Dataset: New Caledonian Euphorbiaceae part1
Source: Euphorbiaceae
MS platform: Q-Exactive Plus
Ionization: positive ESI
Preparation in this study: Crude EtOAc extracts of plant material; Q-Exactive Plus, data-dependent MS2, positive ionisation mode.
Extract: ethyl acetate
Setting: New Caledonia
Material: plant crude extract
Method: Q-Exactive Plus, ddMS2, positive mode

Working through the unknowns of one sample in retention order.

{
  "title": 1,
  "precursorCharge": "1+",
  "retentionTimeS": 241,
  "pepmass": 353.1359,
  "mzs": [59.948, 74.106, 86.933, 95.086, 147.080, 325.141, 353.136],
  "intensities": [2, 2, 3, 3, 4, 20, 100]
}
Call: Formula: undetermined. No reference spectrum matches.

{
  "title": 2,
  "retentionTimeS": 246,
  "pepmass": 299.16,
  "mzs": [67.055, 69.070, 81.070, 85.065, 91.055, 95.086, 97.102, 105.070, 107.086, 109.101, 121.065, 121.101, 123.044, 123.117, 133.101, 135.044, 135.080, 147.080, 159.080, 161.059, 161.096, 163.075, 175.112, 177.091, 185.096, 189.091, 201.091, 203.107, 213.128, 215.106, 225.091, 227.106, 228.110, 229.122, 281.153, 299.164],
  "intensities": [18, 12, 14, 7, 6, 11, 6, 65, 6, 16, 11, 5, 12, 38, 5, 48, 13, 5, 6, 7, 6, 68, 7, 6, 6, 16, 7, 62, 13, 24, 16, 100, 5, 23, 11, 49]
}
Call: Small ions: 135.080 C9H11O+, 133.101 C10H13+, 123.117 C9H15+, 123.044 C7H7O2+, 121.065 C8H9O+, 109.101 C8H13+, 107.086 C8H11+, 105.070 C8H9+, 97.102 C7H13+, 95.086 C7H11+, 91.055 C7H7+, 85.065 C5H9O+, 81.070 C6H9+, 69.070 C5H9+, 67.055 C5H7+. Formula: undetermined. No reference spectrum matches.

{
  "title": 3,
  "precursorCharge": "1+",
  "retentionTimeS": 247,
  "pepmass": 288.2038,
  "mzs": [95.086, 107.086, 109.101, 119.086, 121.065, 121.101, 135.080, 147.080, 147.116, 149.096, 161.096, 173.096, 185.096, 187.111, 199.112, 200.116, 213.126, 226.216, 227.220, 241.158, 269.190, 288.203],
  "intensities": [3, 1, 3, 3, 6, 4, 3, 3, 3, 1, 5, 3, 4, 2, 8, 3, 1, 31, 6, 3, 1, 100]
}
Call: Small ions: 135.080 C9H11O+, 121.065 C8H9O+, 119.086 C9H11+, 109.101 C8H13+, 95.086 C7H11+. Formula: undetermined. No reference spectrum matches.

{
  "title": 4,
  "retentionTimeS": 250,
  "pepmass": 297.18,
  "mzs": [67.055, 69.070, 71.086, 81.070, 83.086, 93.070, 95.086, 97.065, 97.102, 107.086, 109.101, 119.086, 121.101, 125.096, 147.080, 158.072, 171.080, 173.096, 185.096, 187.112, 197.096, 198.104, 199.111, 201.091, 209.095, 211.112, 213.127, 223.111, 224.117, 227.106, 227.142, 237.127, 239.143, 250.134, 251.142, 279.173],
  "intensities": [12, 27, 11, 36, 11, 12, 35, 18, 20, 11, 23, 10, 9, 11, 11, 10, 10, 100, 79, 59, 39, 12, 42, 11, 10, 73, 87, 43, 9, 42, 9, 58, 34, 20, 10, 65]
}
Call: Small ions: 119.086 C9H11+, 109.101 C8H13+, 107.086 C8H11+, 97.102 C7H13+, 97.065 C6H9O+, 95.086 C7H11+, 93.070 C7H9+, 83.086 C6H11+, 81.070 C6H9+, 71.086 C5H11+, 69.070 C5H9+, 67.055 C5H7+. Formula: undetermined. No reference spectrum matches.

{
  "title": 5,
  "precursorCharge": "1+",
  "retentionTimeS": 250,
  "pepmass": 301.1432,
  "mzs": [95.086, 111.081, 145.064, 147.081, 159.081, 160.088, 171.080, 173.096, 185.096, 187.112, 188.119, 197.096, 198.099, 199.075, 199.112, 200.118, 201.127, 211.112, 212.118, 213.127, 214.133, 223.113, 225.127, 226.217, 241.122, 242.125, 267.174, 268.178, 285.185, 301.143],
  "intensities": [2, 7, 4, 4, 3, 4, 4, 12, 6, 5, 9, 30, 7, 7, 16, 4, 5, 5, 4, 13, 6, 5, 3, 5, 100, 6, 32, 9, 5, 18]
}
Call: Small ions: 111.081 C7H11O+. Formula: undetermined. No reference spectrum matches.

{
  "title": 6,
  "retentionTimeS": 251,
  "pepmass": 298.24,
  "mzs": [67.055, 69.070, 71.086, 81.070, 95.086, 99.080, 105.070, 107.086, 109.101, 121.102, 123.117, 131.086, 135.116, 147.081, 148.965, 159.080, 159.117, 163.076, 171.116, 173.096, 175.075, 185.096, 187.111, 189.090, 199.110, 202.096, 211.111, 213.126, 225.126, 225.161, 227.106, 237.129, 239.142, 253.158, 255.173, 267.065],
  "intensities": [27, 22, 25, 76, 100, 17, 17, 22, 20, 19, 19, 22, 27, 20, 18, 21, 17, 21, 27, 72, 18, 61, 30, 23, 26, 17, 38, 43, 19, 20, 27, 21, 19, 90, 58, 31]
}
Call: Small ions: 95.086 C7H11+, 81.070 C6H9+, 71.086 C5H11+, 69.070 C5H9+, 67.055 C5H7+. Formula: undetermined. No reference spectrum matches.

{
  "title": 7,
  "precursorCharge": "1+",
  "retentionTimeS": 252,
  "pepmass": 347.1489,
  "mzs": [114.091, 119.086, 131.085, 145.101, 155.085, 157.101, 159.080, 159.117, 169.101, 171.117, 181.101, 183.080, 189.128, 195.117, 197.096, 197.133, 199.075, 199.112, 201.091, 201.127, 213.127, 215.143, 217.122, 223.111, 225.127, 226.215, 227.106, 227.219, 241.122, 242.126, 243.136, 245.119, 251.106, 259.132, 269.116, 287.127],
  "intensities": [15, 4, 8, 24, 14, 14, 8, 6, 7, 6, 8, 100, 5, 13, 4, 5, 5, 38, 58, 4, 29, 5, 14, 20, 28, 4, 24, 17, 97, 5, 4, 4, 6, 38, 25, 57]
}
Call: Small ions: 171.117 C13H15+, 169.101 C13H13+, 159.117 C12H15+, 157.101 C12H13+, 155.085 C12H11+, 145.101 C11H13+, 114.091 C6H12NO+. Formula: undetermined. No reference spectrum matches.

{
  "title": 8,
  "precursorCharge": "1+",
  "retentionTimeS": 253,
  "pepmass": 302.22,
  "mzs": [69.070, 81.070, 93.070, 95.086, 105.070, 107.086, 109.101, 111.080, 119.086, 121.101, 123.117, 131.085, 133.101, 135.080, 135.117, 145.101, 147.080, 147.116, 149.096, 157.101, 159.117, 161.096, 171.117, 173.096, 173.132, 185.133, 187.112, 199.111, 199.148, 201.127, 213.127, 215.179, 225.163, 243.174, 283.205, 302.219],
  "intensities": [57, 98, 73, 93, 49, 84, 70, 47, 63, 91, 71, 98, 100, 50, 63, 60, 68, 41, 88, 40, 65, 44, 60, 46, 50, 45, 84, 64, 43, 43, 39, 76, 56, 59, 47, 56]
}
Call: Tentative composition C20H29O2+. What was isolated is the M+1 isotope of that ion.

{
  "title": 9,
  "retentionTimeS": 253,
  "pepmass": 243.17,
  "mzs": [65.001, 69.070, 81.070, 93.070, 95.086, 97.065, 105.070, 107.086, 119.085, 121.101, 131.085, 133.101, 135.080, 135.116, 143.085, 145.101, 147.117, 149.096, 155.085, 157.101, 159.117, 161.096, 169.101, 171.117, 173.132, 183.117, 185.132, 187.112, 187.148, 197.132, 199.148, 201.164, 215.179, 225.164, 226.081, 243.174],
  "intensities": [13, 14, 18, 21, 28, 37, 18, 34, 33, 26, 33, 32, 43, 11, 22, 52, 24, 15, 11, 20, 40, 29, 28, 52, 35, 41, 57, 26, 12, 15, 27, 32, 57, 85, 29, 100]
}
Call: Small ions: 147.117 C11H15+, 135.116 C10H15+, 135.080 C9H11O+, 119.085 C9H11+, 107.086 C8H11+, 97.065 C6H9O+, 95.086 C7H11+, 93.070 C7H9+, 81.070 C6H9+, 69.070 C5H9+. Formula: undetermined. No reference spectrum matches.

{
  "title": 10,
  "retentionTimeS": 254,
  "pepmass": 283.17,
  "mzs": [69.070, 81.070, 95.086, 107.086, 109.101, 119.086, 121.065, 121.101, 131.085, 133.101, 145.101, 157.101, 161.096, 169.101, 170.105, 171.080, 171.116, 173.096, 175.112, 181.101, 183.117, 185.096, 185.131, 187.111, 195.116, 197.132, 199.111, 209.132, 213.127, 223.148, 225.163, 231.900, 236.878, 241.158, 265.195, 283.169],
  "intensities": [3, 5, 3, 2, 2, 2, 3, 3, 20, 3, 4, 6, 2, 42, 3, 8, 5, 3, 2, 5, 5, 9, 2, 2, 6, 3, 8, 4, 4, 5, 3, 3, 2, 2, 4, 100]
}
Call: Small ions: 171.116 C13H15+, 169.101 C13H13+, 157.101 C12H13+, 145.101 C11H13+, 133.101 C10H13+, 131.085 C10H11+, 121.065 C8H9O+, 109.101 C8H13+, 107.086 C8H11+, 95.086 C7H11+, 81.070 C6H9+, 69.070 C5H9+. Formula: undetermined. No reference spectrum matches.

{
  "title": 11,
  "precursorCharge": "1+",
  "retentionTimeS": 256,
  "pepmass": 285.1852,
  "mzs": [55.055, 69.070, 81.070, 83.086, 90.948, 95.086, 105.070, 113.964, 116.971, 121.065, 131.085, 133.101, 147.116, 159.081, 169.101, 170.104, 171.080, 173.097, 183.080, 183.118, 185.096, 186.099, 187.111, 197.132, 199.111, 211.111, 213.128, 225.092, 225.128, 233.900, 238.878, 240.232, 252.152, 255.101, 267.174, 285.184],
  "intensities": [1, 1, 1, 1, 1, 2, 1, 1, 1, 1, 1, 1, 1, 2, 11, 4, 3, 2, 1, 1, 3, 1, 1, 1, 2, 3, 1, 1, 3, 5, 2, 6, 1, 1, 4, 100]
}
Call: Small ions: 169.101 C13H13+, 147.116 C11H15+, 133.101 C10H13+, 131.085 C10H11+, 121.065 C8H9O+, 105.070 C8H9+, 95.086 C7H11+, 83.086 C6H11+, 81.070 C6H9+, 69.070 C5H9+, 55.055 C4H7+. Formula: undetermined. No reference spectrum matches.

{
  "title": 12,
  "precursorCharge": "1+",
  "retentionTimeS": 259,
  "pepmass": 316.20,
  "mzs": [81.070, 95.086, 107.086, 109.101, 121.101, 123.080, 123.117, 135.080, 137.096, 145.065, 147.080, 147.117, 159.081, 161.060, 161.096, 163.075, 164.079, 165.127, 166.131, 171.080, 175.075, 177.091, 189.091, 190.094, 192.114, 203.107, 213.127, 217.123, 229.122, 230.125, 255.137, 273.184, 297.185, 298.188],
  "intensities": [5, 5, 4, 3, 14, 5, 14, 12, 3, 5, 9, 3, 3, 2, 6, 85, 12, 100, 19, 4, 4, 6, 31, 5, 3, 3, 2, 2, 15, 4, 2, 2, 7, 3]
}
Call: Small ions: 135.080 C9H11O+, 123.117 C9H15+, 95.086 C7H11+, 81.070 C6H9+. Formula: undetermined. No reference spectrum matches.

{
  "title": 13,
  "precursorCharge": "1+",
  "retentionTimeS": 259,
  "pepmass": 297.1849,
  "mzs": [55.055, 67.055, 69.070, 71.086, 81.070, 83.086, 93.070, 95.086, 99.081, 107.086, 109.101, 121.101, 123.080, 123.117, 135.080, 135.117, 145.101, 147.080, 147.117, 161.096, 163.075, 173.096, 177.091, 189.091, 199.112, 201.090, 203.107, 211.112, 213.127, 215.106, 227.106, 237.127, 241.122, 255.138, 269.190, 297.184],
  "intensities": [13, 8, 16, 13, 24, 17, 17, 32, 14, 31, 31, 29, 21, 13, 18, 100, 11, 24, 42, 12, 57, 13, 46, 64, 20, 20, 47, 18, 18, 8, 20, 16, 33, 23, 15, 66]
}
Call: Small ions: 147.117 C11H15+, 145.101 C11H13+, 135.117 C10H15+, 135.080 C9H11O+, 123.117 C9H15+, 123.080 C8H11O+, 109.101 C8H13+, 107.086 C8H11+, 99.081 C6H11O+, 95.086 C7H11+, 93.070 C7H9+, 83.086 C6H11+, 81.070 C6H9+, 71.086 C5H11+, 69.070 C5H9+, 67.055 C5H7+, 55.055 C4H7+. Formula: undetermined. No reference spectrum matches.

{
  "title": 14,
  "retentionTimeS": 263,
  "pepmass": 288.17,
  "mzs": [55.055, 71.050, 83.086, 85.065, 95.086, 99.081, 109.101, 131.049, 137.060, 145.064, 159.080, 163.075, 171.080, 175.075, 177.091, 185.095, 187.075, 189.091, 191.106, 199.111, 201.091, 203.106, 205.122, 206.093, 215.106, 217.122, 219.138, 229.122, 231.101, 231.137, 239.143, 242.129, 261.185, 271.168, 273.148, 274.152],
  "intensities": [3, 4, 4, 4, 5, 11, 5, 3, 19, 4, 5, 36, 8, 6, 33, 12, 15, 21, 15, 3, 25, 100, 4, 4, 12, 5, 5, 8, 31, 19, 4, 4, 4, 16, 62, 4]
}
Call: Likely calcium adduct ion: CaC10H29N2O3Na+.

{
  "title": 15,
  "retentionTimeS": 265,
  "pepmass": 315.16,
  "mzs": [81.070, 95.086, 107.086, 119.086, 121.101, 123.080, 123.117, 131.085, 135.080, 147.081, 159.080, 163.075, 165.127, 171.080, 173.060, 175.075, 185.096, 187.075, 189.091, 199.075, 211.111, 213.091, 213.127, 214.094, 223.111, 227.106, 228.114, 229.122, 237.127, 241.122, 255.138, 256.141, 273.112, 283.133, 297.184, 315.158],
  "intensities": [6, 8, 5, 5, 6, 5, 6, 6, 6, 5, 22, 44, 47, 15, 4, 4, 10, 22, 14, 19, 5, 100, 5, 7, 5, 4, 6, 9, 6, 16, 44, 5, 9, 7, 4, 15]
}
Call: Likely calcium adduct ion: CaC16H28O2Na+.
